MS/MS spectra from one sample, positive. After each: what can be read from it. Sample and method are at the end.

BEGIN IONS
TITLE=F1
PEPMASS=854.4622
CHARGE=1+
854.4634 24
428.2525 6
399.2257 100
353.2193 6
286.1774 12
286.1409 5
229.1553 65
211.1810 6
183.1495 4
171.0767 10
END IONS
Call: C38H64N9O13+; most likely C38H63N9O13 as [M+H]+. No structure assigned. Retention time: 4.6 min.
Assigned peaks: 171.0767 C7H11N2O3+; 183.1495 C10H19N2O+; 211.1810 C12H23N2O+; 229.1553 C11H21N2O3+; 399.2257 C19H27N8O2+; 428.2525 C20H30N9O2+; 854.4634 C38H64N9O13+ (precursor)

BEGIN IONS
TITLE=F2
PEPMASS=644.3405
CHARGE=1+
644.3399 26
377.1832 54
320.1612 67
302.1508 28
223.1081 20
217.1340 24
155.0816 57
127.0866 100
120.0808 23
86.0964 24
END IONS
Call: Tentative composition C31H46N7O8+. This ion alone may not settle the call. Retention time: 4.6 min.
Assigned peaks: 86.0964 C5H12N+; 120.0808 C8H10N+; 127.0866 C6H11N2O+; 155.0816 C7H11N2O2+; 217.1340 C13H17N2O+; 223.1081 C11H15N2O3+; 302.1508 C16H20N3O3+; 377.1832 C18H25N4O5+; 644.3399 C31H46N7O8+ (precursor)

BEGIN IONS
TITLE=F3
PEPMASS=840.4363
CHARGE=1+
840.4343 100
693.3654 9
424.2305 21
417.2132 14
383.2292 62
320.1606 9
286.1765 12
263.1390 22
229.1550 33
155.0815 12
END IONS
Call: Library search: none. No confident formula. Small ions: 155.0815 C7H11N2O2+. Retention time: 4.6 min.

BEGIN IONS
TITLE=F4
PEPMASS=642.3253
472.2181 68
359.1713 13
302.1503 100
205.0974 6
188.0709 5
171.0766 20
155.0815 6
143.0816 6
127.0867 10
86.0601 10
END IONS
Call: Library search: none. No confident formula. Small ions: 171.0766 C7H11N2O3+, 155.0815 C7H11N2O2+, 143.0816 C6H11N2O2+, 127.0867 C6H11N2O+, 86.0601 C4H8NO+. Retention time: 4.6 min.

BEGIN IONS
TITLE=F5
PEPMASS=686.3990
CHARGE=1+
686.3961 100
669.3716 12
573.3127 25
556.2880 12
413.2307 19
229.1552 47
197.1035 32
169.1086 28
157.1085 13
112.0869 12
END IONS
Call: [M+H]+ of C33H51N9O7; a weak lead is CCC(C)C(NC(=O)C1CCCN1C(=O)C(Cc1ccccc1)NC(=O)C1CCCN1C(=O)CNC(=O)C(N)CCCNC(=N)N)C(=O)O or something close to it. Retention time: 4.6 min.
Structure candidates for C33H51N9O7 [M+H]+, most likely first: CCC(C)C(NC(=O)C1CCCN1C(=O)C(Cc1ccccc1)NC(=O)C1CCCN1C(=O)CNC(=O)C(N)CCCNC(=N)N)C(=O)O 0.69; not listed 0.31
Assigned peaks: 112.0869 C5H10N3+; 157.1085 C6H13N4O+; 169.1086 C7H13N4O+; 197.1035 C8H13N4O2+; 229.1552 C11H21N2O3+; 556.2880 C27H38N7O6+; 573.3127 C27H41N8O6+; 669.3716 C33H49N8O7+ (NH3 lost); 686.3961 C33H52N9O7+ (precursor)

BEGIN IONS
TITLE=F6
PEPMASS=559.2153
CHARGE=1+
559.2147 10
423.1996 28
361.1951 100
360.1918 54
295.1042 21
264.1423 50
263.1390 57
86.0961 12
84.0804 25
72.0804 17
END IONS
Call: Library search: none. No confident formula. Small ions: 86.0961 C5H12N+, 84.0804 C5H10N+, 72.0804 C4H10N+. Commonly read as 84.0804 (lysine or pipecolate immonium), though other structures fit. Retention time: 4.6 min.

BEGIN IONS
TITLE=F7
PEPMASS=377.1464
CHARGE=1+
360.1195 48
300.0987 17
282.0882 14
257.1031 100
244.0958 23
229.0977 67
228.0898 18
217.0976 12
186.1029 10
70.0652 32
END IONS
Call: Likely Riboflavin, Cc1cc2nc3c(=O)[nH]c(=O)nc-3n(CC(O)C(O)C(O)CO)c2cc1C (C17H20N4O6, [M+H]+). Class: Pteridines and derivatives. Retention time: 4.6 min.
Structure candidates for C17H20N4O6 [M+H]+, most likely first: Riboflavin, Cc1cc2nc3c(=O)[nH]c(=O)nc-3n(CC(O)C(O)C(O)CO)c2cc1C 0.81; not listed 0.19
Assigned peaks: 70.0652 C4H8N+; 186.1029 C11H12N3+; 217.0976 C12H13N2O2+; 228.0898 C13H12N2O2+•; 229.0977 C13H13N2O2+; 244.0958 C12H12N4O2+•; 282.0882 C15H12N3O3+ (C2H9NO3 lost); 300.0987 C15H14N3O4+ (C2H7NO2 lost); 360.1195 C17H18N3O6+ (NH3 lost)

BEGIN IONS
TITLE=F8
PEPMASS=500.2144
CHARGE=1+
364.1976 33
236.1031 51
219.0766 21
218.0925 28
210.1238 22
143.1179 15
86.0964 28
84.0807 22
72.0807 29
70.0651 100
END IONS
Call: Tentative composition C24H30N5O7+. Retention time: 4.6 min.
Assigned peaks: 70.0651 C4H8N+; 72.0807 C4H10N+; 84.0807 C5H10N+; 86.0964 C5H12N+; 143.1179 C7H15N2O+; 210.1238 C10H16N3O2+; 218.0925 C11H12N3O2+; 219.0766 C11H11N2O3+; 236.1031 C11H14N3O3+; 364.1976 C17H26N5O4+

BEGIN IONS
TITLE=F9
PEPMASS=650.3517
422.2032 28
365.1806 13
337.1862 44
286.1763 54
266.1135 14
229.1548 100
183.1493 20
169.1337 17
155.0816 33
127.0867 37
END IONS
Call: C30H48N7O9+; most likely C30H47N7O9 as [M+H]+. No structure assigned. Retention time: 4.7 min.
Assigned peaks: 127.0867 C6H11N2O+; 155.0816 C7H11N2O2+; 169.1337 C9H17N2O+; 183.1493 C10H19N2O+; 229.1548 C11H21N2O3+; 266.1135 C12H16N3O4+; 286.1763 C13H24N3O4+; 365.1806 C16H29O9+; 422.2032 C19H28N5O6+

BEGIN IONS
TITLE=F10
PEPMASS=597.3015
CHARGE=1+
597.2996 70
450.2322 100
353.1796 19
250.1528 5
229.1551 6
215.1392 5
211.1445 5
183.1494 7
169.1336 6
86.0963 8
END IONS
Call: C28H42N6NaO7+; most likely C28H42N6O7 as [M+Na]+. No structure assigned. Retention time: 4.7 min.
Assigned peaks: 86.0963 C5H12N+; 169.1336 C9H17N2O+; 183.1494 C10H19N2O+; 211.1445 C11H19N2O2+; 215.1392 C10H19N2O3+; 229.1551 C11H21N2O3+; 250.1528 C11H21N3NaO2+; 353.1796 C14H26N4NaO5+; 450.2322 C19H33N5NaO6+; 597.2996 C28H42N6NaO7+ (precursor)

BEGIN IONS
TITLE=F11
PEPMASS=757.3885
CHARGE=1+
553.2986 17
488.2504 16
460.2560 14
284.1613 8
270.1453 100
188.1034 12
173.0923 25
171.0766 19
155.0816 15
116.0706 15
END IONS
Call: Tentative composition C36H53N8O10+. Retention time: 4.7 min.
Assigned peaks: 116.0706 C5H10NO2+; 155.0816 C7H11N2O2+; 171.0766 C7H11N2O3+; 173.0923 C7H13N2O3+; 188.1034 C7H14N3O3+; 553.2986 C25H41N6O8+

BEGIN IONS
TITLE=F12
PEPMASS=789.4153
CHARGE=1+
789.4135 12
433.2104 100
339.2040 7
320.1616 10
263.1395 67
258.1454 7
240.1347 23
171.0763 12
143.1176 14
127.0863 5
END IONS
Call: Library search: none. No confident formula. Small ions: 171.0763 C7H11N2O3+, 143.1176 C7H15N2O+. Retention time: 4.7 min.

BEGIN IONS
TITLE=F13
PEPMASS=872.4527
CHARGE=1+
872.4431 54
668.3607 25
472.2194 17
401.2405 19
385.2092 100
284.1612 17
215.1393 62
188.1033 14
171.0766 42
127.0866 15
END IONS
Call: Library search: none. No confident formula. Small ions: 171.0766 C7H11N2O3+, 127.0866 C6H11N2O+. Retention time: 4.7 min.

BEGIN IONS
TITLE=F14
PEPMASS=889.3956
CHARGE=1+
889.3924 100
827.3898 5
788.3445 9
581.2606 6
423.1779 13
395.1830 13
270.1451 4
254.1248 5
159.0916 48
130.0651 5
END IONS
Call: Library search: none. No confident formula. Small ions: 159.0916 C10H11N2+, 130.0651 C9H8N+. Commonly read as 159.0916 (tryptophan immonium), though other structures fit. Retention time: 4.7 min.

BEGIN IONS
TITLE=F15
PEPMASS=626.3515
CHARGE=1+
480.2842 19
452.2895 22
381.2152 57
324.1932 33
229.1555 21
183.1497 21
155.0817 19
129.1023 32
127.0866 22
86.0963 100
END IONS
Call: C28H48N7O9+; most likely C28H47N7O9 as [M+H]+. No structure assigned. Retention time: 4.7 min.
Assigned peaks: 86.0963 C5H12N+; 127.0866 C6H11N2O+; 129.1023 C6H13N2O+; 155.0817 C7H11N2O2+; 183.1497 C10H19N2O+; 229.1555 C11H21N2O3+; 381.2152 C20H31NO6+•

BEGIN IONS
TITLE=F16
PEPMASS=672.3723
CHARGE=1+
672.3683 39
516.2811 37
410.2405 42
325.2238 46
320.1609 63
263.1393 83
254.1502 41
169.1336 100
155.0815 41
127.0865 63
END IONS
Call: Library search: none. No confident formula. Small ions: 169.1336 C9H17N2O+, 155.0815 C7H11N2O2+, 127.0865 C6H11N2O+. Retention time: 4.7 min.

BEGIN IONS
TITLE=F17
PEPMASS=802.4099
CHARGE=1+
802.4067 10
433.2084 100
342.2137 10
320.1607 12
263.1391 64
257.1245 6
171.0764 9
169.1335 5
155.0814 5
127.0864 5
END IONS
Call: Tentative composition C37H56N9O11+. Retention time: 4.7 min.
Assigned peaks: 127.0864 C6H11N2O+; 155.0814 C7H11N2O2+; 169.1335 C9H17N2O+; 171.0764 C7H11N2O3+; 257.1245 C10H17N4O4+; 263.1391 C14H19N2O3+; 802.4067 C37H56N9O11+ (precursor)

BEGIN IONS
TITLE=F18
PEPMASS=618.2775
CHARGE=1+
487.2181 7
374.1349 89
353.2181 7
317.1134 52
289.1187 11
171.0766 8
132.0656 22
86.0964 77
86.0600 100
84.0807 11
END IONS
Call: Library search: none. No confident formula. Small ions: 171.0766 C7H11N2O3+, 132.0656 C5H10NO3+, 86.0964 C5H12N+, 86.0600 C4H8NO+, 84.0807 C5H10N+. Commonly read as 86.0964 (leucine or isoleucine immonium), though other structures fit. Retention time: 4.7 min.

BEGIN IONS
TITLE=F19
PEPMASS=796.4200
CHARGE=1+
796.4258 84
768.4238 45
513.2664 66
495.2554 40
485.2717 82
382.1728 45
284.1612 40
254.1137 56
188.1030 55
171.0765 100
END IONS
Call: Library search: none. No confident formula. Neutral losses: CO to 768.4238. Small ions: 171.0765 C7H11N2O3+. Retention time: 4.7 min.

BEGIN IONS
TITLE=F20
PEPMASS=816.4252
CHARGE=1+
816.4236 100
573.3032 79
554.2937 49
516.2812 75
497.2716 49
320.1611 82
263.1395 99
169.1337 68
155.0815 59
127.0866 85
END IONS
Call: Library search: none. No confident formula. Small ions: 169.1337 C9H17N2O+, 155.0815 C7H11N2O2+, 127.0866 C6H11N2O+. Retention time: 4.7 min.

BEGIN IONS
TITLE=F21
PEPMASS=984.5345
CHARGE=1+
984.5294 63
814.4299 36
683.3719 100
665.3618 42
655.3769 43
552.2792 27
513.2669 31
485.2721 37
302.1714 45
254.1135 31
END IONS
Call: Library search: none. No confident formula. Retention time: 4.7 min.

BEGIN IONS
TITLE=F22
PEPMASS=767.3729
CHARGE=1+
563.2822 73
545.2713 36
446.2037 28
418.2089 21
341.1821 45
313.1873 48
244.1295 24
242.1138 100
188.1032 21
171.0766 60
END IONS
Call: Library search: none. No confident formula. Small ions: 171.0766 C7H11N2O3+. Retention time: 4.7 min.

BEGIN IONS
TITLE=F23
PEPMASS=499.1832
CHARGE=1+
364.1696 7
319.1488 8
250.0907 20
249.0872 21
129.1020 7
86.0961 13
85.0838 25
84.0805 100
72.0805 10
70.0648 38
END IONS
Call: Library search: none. Candidate ion formulas, none certain: C24H27N4O8+ (score 0.09, explains 79%). Small ions: 129.1020 C6H13N2O+, 86.0961 C5H12N+, 84.0805 C5H10N+, 72.0805 C4H10N+, 70.0648 C4H8N+. Commonly read as 84.0805 (lysine or pipecolate immonium), 70.0648 (proline immonium), though other structures fit. Retention time: 4.7 min.

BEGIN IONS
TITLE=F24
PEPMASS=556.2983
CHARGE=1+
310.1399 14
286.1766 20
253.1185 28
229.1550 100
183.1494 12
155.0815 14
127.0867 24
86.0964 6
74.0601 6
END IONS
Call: C25H42N5O9+; most likely C25H41N5O9 as [M+H]+. No structure assigned. Class: Polypeptides. Retention time: 4.8 min.
Assigned peaks: 74.0601 C3H8NO+; 86.0964 C5H12N+; 127.0867 C6H11N2O+; 155.0815 C7H11N2O2+; 183.1494 C10H19N2O+; 229.1550 C11H21N2O3+; 253.1185 C12H17N2O4+; 286.1766 C13H24N3O4+; 310.1399 C14H20N3O5+

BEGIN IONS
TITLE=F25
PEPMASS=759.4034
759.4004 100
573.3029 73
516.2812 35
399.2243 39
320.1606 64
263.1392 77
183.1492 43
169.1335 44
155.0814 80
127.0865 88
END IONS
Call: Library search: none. Candidate ion formulas, none certain: C35H59N4O14+ (score 0.12, explains 100%). Small ions: 169.1335 C9H17N2O+, 155.0814 C7H11N2O2+, 127.0865 C6H11N2O+. Retention time: 4.8 min.

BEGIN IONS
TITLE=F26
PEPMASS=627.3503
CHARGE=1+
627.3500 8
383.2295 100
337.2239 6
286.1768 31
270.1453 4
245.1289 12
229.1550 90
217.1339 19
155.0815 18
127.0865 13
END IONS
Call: Likely Isoleucine, L-prolyl-phenylalanyl-prolylglycyl-prolyl-, CCC(C)C(NC(=O)C1CCCN1C(=O)CNC(=O)C1CCCN1C(=O)C(Cc1ccccc1)NC(=O)C1CCCN1)C(=O)O or a close isomer (C32H46N6O7, [M+H]+). Retention time: 4.8 min.
Structure candidates for C32H46N6O7 [M+H]+, most likely first: Isoleucine, L-prolyl-phenylalanyl-prolylglycyl-prolyl-, CCC(C)C(NC(=O)C1CCCN1C(=O)CNC(=O)C1CCCN1C(=O)C(Cc1ccccc1)NC(=O)C1CCCN1)C(=O)O 0.72; CC(C)CC(NC(=O)C1CCCN1C(=O)CNC(=O)C1CCCN1C(=O)C(Cc1ccccc1)NC(=O)C1CCCN1)C(=O)O (in silico) 0.03; not listed 0.25
Assigned peaks: 127.0865 C6H11N2O+; 155.0815 C7H11N2O2+; 217.1339 C13H17N2O+; 229.1550 C11H21N2O3+; 245.1289 C14H17N2O2+; 270.1453 C12H20N3O4+; 286.1768 C13H24N3O4+; 337.2239 C17H29N4O3+; 383.2295 C18H31N4O5+; 627.3500 C32H47N6O7+ (precursor)

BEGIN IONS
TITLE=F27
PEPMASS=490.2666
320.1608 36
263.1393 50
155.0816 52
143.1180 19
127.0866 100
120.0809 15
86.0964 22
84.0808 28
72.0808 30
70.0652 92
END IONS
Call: [M+H]+ of C24H35N5O6; a weak lead is CC(C)CC(NC(=O)C1CCCN1C(=O)CN)C(=O)NCC(=O)NC(Cc1ccccc1)C(=O)O or something close to it. Class: Polypeptides. Retention time: 4.8 min.
Assigned peaks: 70.0652 C4H8N+; 72.0808 C4H10N+; 84.0808 C5H10N+; 86.0964 C5H12N+; 120.0809 C8H10N+; 127.0866 C6H11N2O+; 143.1180 C7H15N2O+; 155.0816 C7H11N2O2+; 263.1393 C14H19N2O3+; 320.1608 C16H22N3O4+

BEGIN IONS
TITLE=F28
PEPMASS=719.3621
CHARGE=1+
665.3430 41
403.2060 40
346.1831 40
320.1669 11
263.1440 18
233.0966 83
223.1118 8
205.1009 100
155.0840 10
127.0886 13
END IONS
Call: Tentative composition C34H51N6O11+. Retention time: 4.8 min.
Assigned peaks: 205.1009 C16H13+; 223.1118 C16H15O+; 233.0966 C17H13O+; 263.1440 C19H19O+; 346.1831 C11H28N3O9+

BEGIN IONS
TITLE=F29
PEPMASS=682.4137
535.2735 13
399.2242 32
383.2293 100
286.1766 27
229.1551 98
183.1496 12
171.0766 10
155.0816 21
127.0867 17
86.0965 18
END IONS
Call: C32H56N7O9+; most likely C32H55N7O9 as [M+H]+. No structure assigned. A better scan would help confirm this. Retention time: 4.8 min.
Assigned peaks: 86.0965 C5H12N+; 127.0867 C6H11N2O+; 155.0816 C7H11N2O2+; 171.0766 C7H11N2O3+; 183.1496 C10H19N2O+; 229.1551 C11H21N2O3+; 399.2242 C18H31N4O6+; 535.2735 C24H37N7O7+•

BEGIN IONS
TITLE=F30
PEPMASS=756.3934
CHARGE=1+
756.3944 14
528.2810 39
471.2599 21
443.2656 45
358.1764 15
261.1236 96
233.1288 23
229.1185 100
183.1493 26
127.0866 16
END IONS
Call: Tentative composition C37H54N7O10+. This ion alone may not settle the call. Retention time: 4.8 min.
Assigned peaks: 127.0866 C6H11N2O+; 183.1493 C10H19N2O+; 229.1185 C10H17N2O4+; 233.1288 C13H17N2O2+; 261.1236 C14H17N2O3+; 756.3944 C37H54N7O10+ (precursor)

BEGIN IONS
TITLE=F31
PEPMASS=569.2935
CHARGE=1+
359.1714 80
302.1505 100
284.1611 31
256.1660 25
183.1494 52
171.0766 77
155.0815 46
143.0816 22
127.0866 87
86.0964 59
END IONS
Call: Tentative composition C25H41N6O9+. Retention time: 4.8 min.
Structure candidates for C25H40N6O9 [M+H]+, most likely first: CC(C)CC1NC(=O)C2CCCN2C(=O)C(C)NC(=O)C(C)NC(=O)C(C(C)O)NC(=O)C(CC(=O)O)NC1=O 0.09; CC(C)CC(NC(=O)C1CCCN1C(=O)CNC(=O)C1CCCN1C(=O)CN)C(=O)NC(CCC(=O)O)C(=O)O (in silico) 0.05; not listed 0.86
Assigned peaks: 86.0964 C5H12N+; 127.0866 C6H11N2O+; 143.0816 C6H11N2O2+; 155.0815 C7H11N2O2+; 171.0766 C7H11N2O3+; 183.1494 C10H19N2O+; 256.1660 C12H22N3O3+; 284.1611 C13H22N3O4+; 302.1505 C16H20N3O3+

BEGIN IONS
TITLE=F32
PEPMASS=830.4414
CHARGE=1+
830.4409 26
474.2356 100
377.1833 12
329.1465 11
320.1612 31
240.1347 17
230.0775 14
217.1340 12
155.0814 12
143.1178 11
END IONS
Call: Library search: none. No confident formula. Small ions: 155.0814 C7H11N2O2+, 143.1178 C7H15N2O+. Retention time: 4.8 min.

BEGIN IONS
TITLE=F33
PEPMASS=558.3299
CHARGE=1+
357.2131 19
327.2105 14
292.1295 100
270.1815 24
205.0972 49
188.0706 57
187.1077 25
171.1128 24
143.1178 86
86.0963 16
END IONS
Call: C29H44N5O6+; most likely C29H43N5O6 as [M+H]+. No structure assigned. Retention time: 4.8 min.
Assigned peaks: 86.0963 C5H12N+; 143.1178 C7H15N2O+; 171.1128 C8H15N2O2+; 187.1077 C8H15N2O3+; 188.0706 C11H10NO2+; 205.0972 C11H13N2O2+; 270.1815 C13H24N3O3+; 292.1295 C14H18N3O4+; 357.2131 C16H29N4O5+

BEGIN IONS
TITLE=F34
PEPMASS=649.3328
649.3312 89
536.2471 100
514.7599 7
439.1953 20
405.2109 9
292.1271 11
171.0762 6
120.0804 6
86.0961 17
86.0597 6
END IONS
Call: [M+Na]+ of C32H46N6O7; a weak lead is Isoleucine, L-prolyl-phenylalanyl-prolylglycyl-prolyl-, CCC(C)C(NC(=O)C1CCCN1C(=O)CNC(=O)C1CCCN1C(=O)C(Cc1ccccc1)NC(=O)C1CCCN1)C(=O)O or something close to it. Retention time: 4.8 min.
Structure candidates for C32H46N6O7 [M+Na]+, most likely first: Isoleucine, L-prolyl-phenylalanyl-prolylglycyl-prolyl-, CCC(C)C(NC(=O)C1CCCN1C(=O)CNC(=O)C1CCCN1C(=O)C(Cc1ccccc1)NC(=O)C1CCCN1)C(=O)O 0.66; CC(C)CC(NC(=O)C1CCCN1C(=O)CNC(=O)C1CCCN1C(=O)C(Cc1ccccc1)NC(=O)C1CCCN1)C(=O)O (in silico) 0.03; not listed 0.31
Assigned peaks: 86.0597 C4H8NO+; 86.0961 C5H12N+; 120.0804 C8H10N+; 171.0762 C7H11N2O3+; 292.1271 C12H19N3NaO4+; 536.2471 C26H35N5NaO6+; 649.3312 C32H46N6NaO7+ (precursor)

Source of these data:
Sample origin: Burkholderia
Acquired on: Orbitrap ID-X
Medium: 2S4G
Method: Orbitrap ID-X LC-MS/MS
Extract: butanol
Dataset: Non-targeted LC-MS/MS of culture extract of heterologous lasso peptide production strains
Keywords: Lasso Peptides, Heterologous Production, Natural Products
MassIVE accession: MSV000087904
